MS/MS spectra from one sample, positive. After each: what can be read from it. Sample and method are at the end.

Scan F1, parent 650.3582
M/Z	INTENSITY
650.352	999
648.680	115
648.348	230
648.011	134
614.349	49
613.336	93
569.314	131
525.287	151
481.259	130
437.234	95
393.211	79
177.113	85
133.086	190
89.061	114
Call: Low-mass fragments fit 89.061 C4H9O2+. Observed at 4.3 min.

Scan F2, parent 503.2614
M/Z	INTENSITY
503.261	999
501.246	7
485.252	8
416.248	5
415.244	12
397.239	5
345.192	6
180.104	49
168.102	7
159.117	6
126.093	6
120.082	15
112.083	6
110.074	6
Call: Ranked ion formulas (unconfirmed): C23H39N2O10+, score 0.29. Losses from the precursor: H2O to 485.252. Low-mass fragments fit 126.093 C7H12NO+, 120.082 C8H10N+. Observed at 4.1 min.

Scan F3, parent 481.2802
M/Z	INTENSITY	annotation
445.258	915	C26H37O6+ (loss of 2 H2O)
427.248	407	C26H35O5+ (loss of 3 H2O)
409.237	482	C26H33O4+ (loss of H8O4)
367.191	374	C23H27O4+ (loss of C3H14O4)
343.191	583
339.195	334
325.181	973
307.170	999
283.170	394
265.159	617
227.144	601	C16H19O+
225.128	328	C16H17O+
185.133	353	C14H17+
183.118	323	C14H15+
Call: Tentative composition C26H41O8+. This scan alone may not settle the call. Observed at 4.0 min.

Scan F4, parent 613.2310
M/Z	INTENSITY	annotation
613.232	973	C33H35FN2NaO7+ (precursor)
573.192	81
572.180	121
571.181	438
570.177	999
479.204	131
478.197	190
477.199	77
463.140	155
462.134	604
456.111	148
424.116	112
423.113	108	C24H17FN2NaO3+ (loss of C9H18O4)
180.105	130
Call: C33H35FN2NaO7+; most likely C33H35FN2O7 as [M+Na]+. No structure assigned. Another ion of the same compound would help confirm this. Observed at 5.2 min.

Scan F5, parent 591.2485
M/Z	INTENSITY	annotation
589.312	73
573.242	128	C33H34FN2O6+ (loss of H2O)
482.198	133
470.270	128	C31H36NO3+ (loss of C2FNO4)
464.187	113
443.173	69
438.207	99
345.182	123
322.129	81
308.146	98
303.169	247
278.136	64	C19H17FN+
181.104	85
180.103	999
Call: C33H36FN2O7+; most likely C33H35FN2O7 as [M+H]+. No structure assigned. This scan alone may not settle the call. Observed at 5.3 min.

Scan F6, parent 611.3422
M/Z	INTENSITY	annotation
306.151	44
305.150	285
302.159	256
301.155	999
293.186	155
288.147	58	C13H22NO6+
287.140	199	C16H19N2O3+
275.176	77
181.105	61
180.103	586	C10H14NO2+
168.102	206	C9H14NO2+
150.091	58	C9H12NO+
Call: Tentative composition C33H47N4O7+. Class: Tetrapyrroles and derivatives. This scan alone may not settle the call. Observed at 4.8 min.

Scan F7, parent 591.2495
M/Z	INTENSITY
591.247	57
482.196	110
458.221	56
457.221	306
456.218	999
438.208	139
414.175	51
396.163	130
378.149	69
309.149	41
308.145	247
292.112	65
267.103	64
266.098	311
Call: C33H36FN2O7+; most likely C33H35FN2O7 as [M+H]+. No structure assigned. Observed at 4.4 min.
Ranked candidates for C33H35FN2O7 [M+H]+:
CC(C)c1c(C(=O)Nc2ccc(O)cc2)c(-c2ccccc2)c(-c2ccc(F)c(O)c2)n1CCC(O)CC(O)CC(=O)O (in silico) (0.04)
CC(C)c1c(C(=O)Nc2ccc(O)cc2)c(-c2cccc(O)c2)c(-c2ccc(F)cc2)n1CCC(O)CC(O)CC(=O)O (in silico) (0.03)
CC(C)c1c(C(=O)Nc2ccc(O)cc2)c(-c2ccccc2O)c(-c2ccc(F)cc2)n1CCC(O)CC(O)CC(=O)O (in silico) (0.03)
none of these (0.90)

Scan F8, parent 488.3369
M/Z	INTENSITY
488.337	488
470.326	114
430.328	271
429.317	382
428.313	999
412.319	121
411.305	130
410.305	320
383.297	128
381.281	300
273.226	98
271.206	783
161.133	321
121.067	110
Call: C29H46NO5+; most likely C29H45NO5 as [M+H]+. No structure assigned. Observed at 4.8 min.

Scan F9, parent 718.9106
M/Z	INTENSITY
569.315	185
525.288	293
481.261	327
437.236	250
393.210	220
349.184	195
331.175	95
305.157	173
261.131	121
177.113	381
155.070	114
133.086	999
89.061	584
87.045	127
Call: Low-mass fragments fit 89.061 C4H9O2+, 87.045 C4H7O2+. Observed at 4.0 min.

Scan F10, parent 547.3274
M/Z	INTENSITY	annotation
547.327	190	C32H43N4O4+ (precursor)
424.251	42
423.247	289
422.244	999	C25H32N3O3+ (loss of C7H11NO)
256.153	69
255.150	371	C16H19N2O+
Call: C32H43N4O4+; most likely C32H42N4O4 as [M+H]+. No structure assigned. Class: Tetrapyrroles and derivatives. Observed at 5.1 min.

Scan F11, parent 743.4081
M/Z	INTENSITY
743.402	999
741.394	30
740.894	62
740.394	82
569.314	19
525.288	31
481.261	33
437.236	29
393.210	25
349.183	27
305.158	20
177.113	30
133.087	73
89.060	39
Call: Low-mass fragments fit 89.060 C4H9O2+. Observed at 4.0 min.

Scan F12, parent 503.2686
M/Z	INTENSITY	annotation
501.247	999
482.262	222
481.261	707
437.235	807
393.212	374	C25H29O4+ (loss of CH11NaO4)
349.182	234
305.157	218	C12H26NaO7+ (loss of C14H14O)
261.131	215
217.107	133
180.103	288
177.112	244	C8H17O4+
133.086	723	C6H13O3+
89.060	722	C4H9O2+
87.045	246	C4H7O2+
Call: Tentative composition C26H40NaO8+. Another ion of the same compound would help confirm this. Observed at 4.1 min.

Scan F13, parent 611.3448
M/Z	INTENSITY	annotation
294.188	140
293.187	801
276.179	107
275.176	399
233.167	71	C14H21N2O+
180.103	91	C10H14NO2+
169.106	121
168.103	999	C9H14NO2+
166.089	96	C9H12NO2+
151.096	52
150.092	340	C9H12NO+
148.077	42	C9H10NO+
126.093	41	C7H12NO+
108.082	70	C7H10N+
Call: Tentative composition C33H47N4O7+. Class: Tetrapyrroles and derivatives. Observed at 4.7 min.

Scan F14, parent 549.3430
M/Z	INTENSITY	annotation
549.342	268	C32H45N4O4+ (precursor)
426.271	84
425.266	191
424.259	142	C25H34N3O3+ (loss of C7H11NO)
301.187	228
300.183	999
299.176	525
Call: C32H45N4O4+; most likely C32H44N4O4 as [M+H]+. No structure assigned. Class: Tetrapyrroles and derivatives. This scan alone may not settle the call. Observed at 4.5 min.

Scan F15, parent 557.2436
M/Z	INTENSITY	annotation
449.193	117
448.191	429
423.216	318
422.212	999
381.171	114
380.165	412
362.155	98
318.168	122	C22H21FN+
318.130	88
292.150	393	C20H19FN+
277.122	82
276.118	239	C19H15FN+
276.086	87
250.104	367	C17H13FN+
Call: C33H34FN2O5+; most likely C33H33FN2O5 as [M+H]+. No structure assigned. Class: Pyrroles. Observed at 5.2 min.
Ranked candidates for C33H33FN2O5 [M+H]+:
P-Hydroxyatorvastatin lactone, CC(C)c1c(C(=O)Nc2ccc(O)cc2)c(-c2ccccc2)c(-c2ccc(F)cc2)n1CCC1CC(O)CC(=O)O1 (0.14)
O-Hydroxyatorvastatin lactone, CC(C)c1c(C(=O)Nc2ccccc2O)c(-c2ccccc2)c(-c2ccc(F)cc2)n1CCC1CC(O)CC(=O)O1 (0.09)
CC(C)c1c(C(=O)Nc2ccc(O)cc2)c(-c2ccccc2)c(-c2ccc(F)cc2)n1CCC(O)CC=CC(=O)O (in silico) (0.06)
none of these (0.71)

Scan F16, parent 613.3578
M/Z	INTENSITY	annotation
488.214	55
323.136	55	C14H19N4O5+
311.138	50	C13H19N4O5+
305.183	44	C12H25N4O5+
181.107	140
180.102	999	C10H14NO2+
Call: C33H49N4O7+; most likely C33H48N4O7 as [M+H]+. No structure assigned. Class: Tetrapyrroles and derivatives. This scan alone may not settle the call. Observed at 4.6 min.

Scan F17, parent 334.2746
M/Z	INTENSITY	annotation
334.274	999	C21H36NO2+ (precursor)
318.023	10
272.084	7
269.069	6
232.050	8
209.134	6
189.005	7
135.119	7	C10H15+ (loss of C11H21NO2)
81.053	12
80.050	133	C5H6N+
Call: Tentative composition C21H36NO2+. Observed at 5.1 min.

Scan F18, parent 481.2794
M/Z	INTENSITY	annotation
385.238	482	C24H33O4+ (loss of C2H8O4)
375.253	624	C23H35O4+ (loss of C3H6O4)
369.205	521	C23H29O4+ (loss of C3H12O4)
339.232	513	C23H31O2+ (loss of C3H10O6)
327.197	466
315.232	999	C21H31O2+ (loss of C5H10O6)
309.186	648
243.139	585	C16H19O2+
233.154	469	C15H21O2+
187.149	671	C14H19+
173.134	502	C13H17+
171.117	498	C13H15+
159.117	550	C12H15+
145.102	522	C11H13+
Call: Tentative composition C26H41O8+. Observed at 4.1 min.

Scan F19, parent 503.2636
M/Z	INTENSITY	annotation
503.262	999
501.593	15
501.258	22
485.252	14	C26H38NaO7+ (loss of H2O)
481.263	32
437.236	32
393.210	24
349.184	15
305.156	13
261.131	8
233.070	9
217.106	9	C8H18NaO5+
133.087	18	C6H13O3+
89.060	18	C4H9O2+
Call: Tentative composition C26H40NaO8+. Another ion of the same compound would help confirm this. Observed at 4.0 min.

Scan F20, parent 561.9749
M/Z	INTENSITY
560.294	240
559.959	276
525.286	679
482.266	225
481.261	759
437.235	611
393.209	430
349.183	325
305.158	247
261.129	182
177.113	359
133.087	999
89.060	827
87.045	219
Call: Low-mass fragments fit 89.060 C4H9O2+, 87.045 C4H7O2+. Observed at 4.2 min.

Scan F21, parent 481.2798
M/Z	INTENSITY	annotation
445.256	800
427.249	450	C26H35O5+ (loss of 3 H2O)
409.236	439	C26H33O4+ (loss of H8O4)
367.189	376
349.180	319	C23H25O3+ (loss of C3H16O5)
343.190	532
339.196	298
325.180	999
307.170	968
283.169	449
265.159	579
227.143	579	C16H19O+
211.113	314	C15H15O+
175.076	336	C11H11O2+
Call: Tentative composition C26H41O8+. This scan alone may not settle the call. Observed at 4.0 min.

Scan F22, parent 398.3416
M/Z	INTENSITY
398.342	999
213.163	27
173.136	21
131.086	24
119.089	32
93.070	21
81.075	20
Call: Tentative composition C27H44NO+. Observed at 5.0 min.

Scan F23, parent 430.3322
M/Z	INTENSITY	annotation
430.332	999	C27H44NO3+ (precursor)
273.220	74	C19H29O+ (loss of C8H15NO2)
255.214	50	C19H27+ (loss of C8H17NO3)
180.104	46	C10H14NO2+
175.150	20	C13H19+
168.100	28
161.132	57	C12H17+
150.090	21
147.119	26	C11H15+
130.086	25	C6H12NO2+
129.076	24
128.071	215	C6H10NO2+
118.087	64	C5H12NO2+
105.071	19	C8H9+
Call: Tentative composition C27H44NO3+. Observed at 4.2 min.

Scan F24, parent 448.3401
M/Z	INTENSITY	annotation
446.328	193
431.331	173
430.332	587	C27H44NO3+ (loss of H2O)
429.315	407
428.315	999
381.282	162	C26H37O2+ (loss of CH9NO2)
274.226	207
273.222	658	C19H29O+ (loss of C8H17NO3)
271.205	357	C19H27O+ (loss of C8H19NO3)
255.211	286	C19H27+ (loss of C8H19NO4)
180.102	186	C10H14NO2+
161.134	495	C12H17+
156.101	472	C8H14NO2+
110.071	165
Call: Ion formula C27H46NO4+; adduct and structure open. Class: Steroids and steroid derivatives. This scan alone may not settle the call. Observed at 4.4 min.

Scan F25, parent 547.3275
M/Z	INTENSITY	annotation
547.326	258	C32H43N4O4+ (precursor)
423.247	308
422.244	999	C25H32N3O3+ (loss of C7H11NO)
256.153	54
255.150	284	C16H19N2O+
Call: C32H43N4O4+; most likely C32H42N4O4 as [M+H]+. No structure assigned. Class: Tetrapyrroles and derivatives. Observed at 5.1 min.

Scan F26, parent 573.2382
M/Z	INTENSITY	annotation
573.232	90
464.192	112
450.153	82
440.220	173
439.213	290
438.207	999
309.151	113
308.145	378
306.130	136
294.127	170
293.151	124
292.149	712
251.107	183
250.104	323	C17H13FN+
Call: C33H34FN2O6+; most likely C33H33FN2O6 as [M+H]+. No structure assigned. Class: Pyrroles. Observed at 5.1 min.

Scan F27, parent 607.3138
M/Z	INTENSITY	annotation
607.310	42	C33H43N4O7+ (precursor)
482.229	64	C26H32N3O6+ (loss of C7H11NO)
358.191	74
347.151	51
319.169	50
317.147	53	C12H21N4O6+
304.171	109	C21H22NO+
303.172	374	C17H23N2O3+
302.157	183
301.155	993
187.107	96	C8H15N2O3+
181.105	129
180.103	999	C10H14NO2+
124.077	50	C7H10NO+
Call: C33H43N4O7+; most likely C33H42N4O7 as [M+H]+. No structure assigned. Class: Tetrapyrroles and derivatives. Observed at 4.4 min.

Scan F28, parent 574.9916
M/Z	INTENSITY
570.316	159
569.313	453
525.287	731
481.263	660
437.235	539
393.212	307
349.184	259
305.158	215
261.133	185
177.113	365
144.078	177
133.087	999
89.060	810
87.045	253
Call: Low-mass fragments fit 89.060 C4H9O2+, 87.045 C4H7O2+. Observed at 4.2 min.

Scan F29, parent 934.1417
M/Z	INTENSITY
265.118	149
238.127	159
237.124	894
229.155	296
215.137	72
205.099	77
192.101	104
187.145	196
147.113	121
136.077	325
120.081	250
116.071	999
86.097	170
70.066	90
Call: Low-mass fragments fit 116.071 C5H10NO2+, 86.097 C5H12N+, 70.066 C4H8N+. Observed at 4.9 min.

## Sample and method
Species: Homo sapiens
Instrument: maXis
Preparation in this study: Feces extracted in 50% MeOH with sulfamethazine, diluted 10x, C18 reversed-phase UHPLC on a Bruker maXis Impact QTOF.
Treatment: no buffer
Method: C18 RP-UHPLC, Bruker maXis Impact
Material: feces
Clinical group: HIV infection with opioid and methamphetamine addiction
Extract: 50% methanol
Project: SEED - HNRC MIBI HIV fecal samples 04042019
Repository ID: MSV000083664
